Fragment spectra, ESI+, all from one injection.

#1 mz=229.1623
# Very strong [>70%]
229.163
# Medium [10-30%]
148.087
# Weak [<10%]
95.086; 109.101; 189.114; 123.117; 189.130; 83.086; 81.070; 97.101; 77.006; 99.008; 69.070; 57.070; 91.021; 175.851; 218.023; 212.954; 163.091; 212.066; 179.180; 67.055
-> Ion formula probably C13H25OS+. This spectrum alone may not be enough to confirm it. Confidence 0.70. Observed at 9.0 min.

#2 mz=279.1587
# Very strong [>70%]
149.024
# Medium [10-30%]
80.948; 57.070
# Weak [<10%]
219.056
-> Fragment formulas: 149.024 C8H5O3+, 57.070 C4H9+. Ion C16H23O4+, likely [M+H]+ of C16H22O4; structure open. Likely class: Benzene and substituted derivatives. Confidence 0.88. Observed at 9.1 min.
Candidates for C16H22O4 [M+H]+, with the chance of each: 36% O=C1CCC2(CC1)OOC1(O2)C2CC3CC(C2)CC1C3 | 12% Dibutyl phthalate, CCCCOC(=O)c1ccccc1C(=O)OCCCC | 3% Diisobutyl phthalate, CC(C)COC(=O)c1ccccc1C(=O)OCC(C)C | 49% not listed

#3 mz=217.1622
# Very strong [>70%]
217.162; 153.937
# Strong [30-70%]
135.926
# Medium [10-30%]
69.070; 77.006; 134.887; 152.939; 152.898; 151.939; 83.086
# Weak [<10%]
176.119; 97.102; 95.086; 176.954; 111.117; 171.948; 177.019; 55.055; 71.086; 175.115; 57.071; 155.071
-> Ion formula probably C12H25OS+. This spectrum alone may not be enough to confirm it. Observed at 9.2 min.

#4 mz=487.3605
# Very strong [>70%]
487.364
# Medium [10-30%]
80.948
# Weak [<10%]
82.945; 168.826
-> Ion formula probably C25H52NaO7+. Another ion of the same compound would help confirm this. Observed at 9.3 min.

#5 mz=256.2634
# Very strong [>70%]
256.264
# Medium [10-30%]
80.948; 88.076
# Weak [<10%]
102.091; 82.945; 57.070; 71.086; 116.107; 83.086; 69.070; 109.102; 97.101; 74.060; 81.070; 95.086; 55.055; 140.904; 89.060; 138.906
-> Assigned ions: 102.091 C5H12NO+, 88.076 C4H10NO+, 71.086 C5H11+, 57.070 C4H9+. [M+H]+ of C16H33NO; probably Palmitamide, CCCCCCCCCCCCCCCC(N)=O or a near isomer. Likely class: Fatty Acyls. Confidence 0.84. Observed at 9.3 min.
Candidates for C16H33NO [M+H]+, with the chance of each: 84% Palmitamide, CCCCCCCCCCCCCCCC(N)=O | 16% not listed

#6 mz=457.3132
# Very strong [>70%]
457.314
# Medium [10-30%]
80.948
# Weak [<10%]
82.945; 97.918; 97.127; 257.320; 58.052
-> Ion formula probably C23H46NaO7+. Another ion of the same compound would help confirm this. Observed at 9.4 min.

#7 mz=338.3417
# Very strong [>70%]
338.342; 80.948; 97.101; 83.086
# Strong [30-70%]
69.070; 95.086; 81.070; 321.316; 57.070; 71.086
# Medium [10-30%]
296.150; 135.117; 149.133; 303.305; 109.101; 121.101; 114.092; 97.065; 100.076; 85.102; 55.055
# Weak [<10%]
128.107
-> Losses from the precursor: NH3 to 321.316, H2O + NH3 to 303.305. Main product ions: 97.101 C7H13+, 83.086 C6H11+, 69.070 C5H9+. Composition C22H44NO+; not identified further. Confidence 1.00. Observed at 9.5 min.

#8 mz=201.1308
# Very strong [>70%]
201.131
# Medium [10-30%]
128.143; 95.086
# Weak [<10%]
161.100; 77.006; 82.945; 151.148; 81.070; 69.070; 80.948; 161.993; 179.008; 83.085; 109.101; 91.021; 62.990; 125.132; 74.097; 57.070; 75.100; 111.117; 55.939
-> Fragments: 161.100 C8H17OS+, 151.148 C11H19+, 95.086 C7H11+, 81.070 C6H9+, 77.006 C2H5OS+, 69.070 C5H9+. Composition C11H21OS+; not identified further. Confidence 0.99. Observed at 9.5 min.

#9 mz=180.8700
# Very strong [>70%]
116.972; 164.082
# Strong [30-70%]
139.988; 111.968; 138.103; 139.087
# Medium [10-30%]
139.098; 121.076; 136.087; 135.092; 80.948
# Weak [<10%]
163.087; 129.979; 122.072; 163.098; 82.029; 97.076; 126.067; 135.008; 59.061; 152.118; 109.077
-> No formula scored well. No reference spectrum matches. Observed at 9.5 min.

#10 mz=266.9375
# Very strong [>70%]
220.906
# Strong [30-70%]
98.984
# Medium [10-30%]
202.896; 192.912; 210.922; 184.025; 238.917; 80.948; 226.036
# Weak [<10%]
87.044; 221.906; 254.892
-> Reads as inorganic or metal-containing ion. Confidence 0.80. Observed at 9.6 min.

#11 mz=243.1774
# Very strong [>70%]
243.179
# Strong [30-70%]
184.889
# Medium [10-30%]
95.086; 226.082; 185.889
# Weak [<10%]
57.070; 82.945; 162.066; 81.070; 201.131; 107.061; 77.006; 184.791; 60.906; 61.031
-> Losses from the precursor: C3H6 to 201.131. Fragments with one fitting formula: 95.086 C7H11+, 81.070 C6H9+, 57.070 C4H9+. No formula scored well. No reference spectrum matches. Observed at 9.6 min.

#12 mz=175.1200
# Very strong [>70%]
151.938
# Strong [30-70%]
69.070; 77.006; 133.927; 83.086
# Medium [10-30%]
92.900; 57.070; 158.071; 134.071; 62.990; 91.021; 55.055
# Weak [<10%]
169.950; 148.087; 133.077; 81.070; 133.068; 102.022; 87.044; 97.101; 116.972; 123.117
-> Fragments with one fitting formula: 83.086 C6H11+, 69.070 C5H9+, 57.070 C4H9+. No formula scored well. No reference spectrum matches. Observed at 9.8 min.

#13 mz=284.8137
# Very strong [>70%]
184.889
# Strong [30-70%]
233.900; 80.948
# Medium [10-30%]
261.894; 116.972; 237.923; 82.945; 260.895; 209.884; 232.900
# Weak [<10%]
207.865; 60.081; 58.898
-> Reads as inorganic or metal-containing ion. Confidence 0.65. Observed at 9.8 min.

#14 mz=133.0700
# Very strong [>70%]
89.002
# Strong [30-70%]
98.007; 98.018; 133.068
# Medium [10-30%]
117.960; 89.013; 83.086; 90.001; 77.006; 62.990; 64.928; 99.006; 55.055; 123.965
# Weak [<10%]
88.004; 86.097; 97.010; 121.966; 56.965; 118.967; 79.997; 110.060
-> Fragments with one fitting formula: 83.086 C6H11+, 55.055 C4H7+. No formula scored well. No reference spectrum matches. Observed at 9.8 min.

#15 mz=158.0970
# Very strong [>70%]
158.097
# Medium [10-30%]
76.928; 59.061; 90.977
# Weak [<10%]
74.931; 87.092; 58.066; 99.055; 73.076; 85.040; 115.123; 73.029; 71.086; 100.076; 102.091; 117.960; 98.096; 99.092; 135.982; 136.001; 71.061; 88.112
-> No formula scored well. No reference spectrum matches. Observed at 9.8 min.

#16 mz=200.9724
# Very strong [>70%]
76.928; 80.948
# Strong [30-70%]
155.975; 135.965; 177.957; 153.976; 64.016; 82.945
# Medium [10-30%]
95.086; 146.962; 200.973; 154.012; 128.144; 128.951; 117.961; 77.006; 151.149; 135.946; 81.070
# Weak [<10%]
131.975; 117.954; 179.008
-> Reads as inorganic or metal-containing ion. Confidence 0.65. Observed at 9.9 min.

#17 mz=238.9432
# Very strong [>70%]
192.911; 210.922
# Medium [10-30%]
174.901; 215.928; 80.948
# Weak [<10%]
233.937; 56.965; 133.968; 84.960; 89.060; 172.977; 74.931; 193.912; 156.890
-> Reads as inorganic or metal-containing ion. Confidence 0.80. Observed at 9.9 min.

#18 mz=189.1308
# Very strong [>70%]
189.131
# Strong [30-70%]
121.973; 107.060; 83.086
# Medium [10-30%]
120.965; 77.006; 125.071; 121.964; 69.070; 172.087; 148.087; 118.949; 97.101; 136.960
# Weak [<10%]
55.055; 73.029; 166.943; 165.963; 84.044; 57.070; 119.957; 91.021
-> Peaks explained: 83.086 C6H11+, 77.006 C2H5OS+. Ion C10H21OS+, likely [M+H]+ of C10H20OS; structure open. Observed at 9.9 min.

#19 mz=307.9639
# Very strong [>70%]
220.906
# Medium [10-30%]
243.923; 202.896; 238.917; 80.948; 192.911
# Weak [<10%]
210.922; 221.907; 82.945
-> Reads as inorganic or metal-containing ion. Confidence 0.80. Observed at 9.9 min.

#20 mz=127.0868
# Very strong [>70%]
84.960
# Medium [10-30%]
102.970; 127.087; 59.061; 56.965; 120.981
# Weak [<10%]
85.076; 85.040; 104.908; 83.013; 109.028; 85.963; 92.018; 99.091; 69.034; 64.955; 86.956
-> Fragments: 99.091 C5H11N2+, 85.076 C4H9N2+, 85.040 C3H5N2O+, 69.034 C4H5O+, 59.061 C2H7N2+. Ion C6H11N2O+, likely [M+H]+ of C6H10N2O; structure open. Much of the strong signal is not assigned to this ion. Observed at 9.9 min.

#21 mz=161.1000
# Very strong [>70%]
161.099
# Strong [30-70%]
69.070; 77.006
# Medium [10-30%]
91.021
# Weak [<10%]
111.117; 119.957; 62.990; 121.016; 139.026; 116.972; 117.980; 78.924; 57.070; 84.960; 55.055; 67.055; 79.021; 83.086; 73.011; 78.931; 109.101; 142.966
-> Fragment formulas: 91.021 C3H7OS+, 77.006 C2H5OS+, 69.070 C5H9+. Ion C8H17OS+, likely [M+H]+ of C8H16OS; structure open. Confidence 0.83. Observed at 9.9 min.
Candidates for C8H16OS [M+H]+, with the chance of each: 11% 1-sulfinyloctane, CCCCCCCC=S=O | 4% 3-butyl-1-oxido-2,3,4,5-tetrahydrothiophen-1-ium, CCCCC1CC[S+]([O-])C1 | 4% 2,4,6-trimethylthiane 1-oxide, CC1CC(C)S(=O)C(C)C1 | 81% not listed

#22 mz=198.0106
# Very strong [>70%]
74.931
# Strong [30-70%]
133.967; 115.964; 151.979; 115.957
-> Reads as inorganic or metal-containing ion. Confidence 0.80. Observed at 10.0 min.

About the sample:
Instrument: Q Exactive
Study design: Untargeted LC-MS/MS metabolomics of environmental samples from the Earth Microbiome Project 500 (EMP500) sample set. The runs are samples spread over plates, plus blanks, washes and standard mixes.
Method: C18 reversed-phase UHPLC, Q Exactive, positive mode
Run type: blank
Data set: EMP 500 Metabolomics
MassIVE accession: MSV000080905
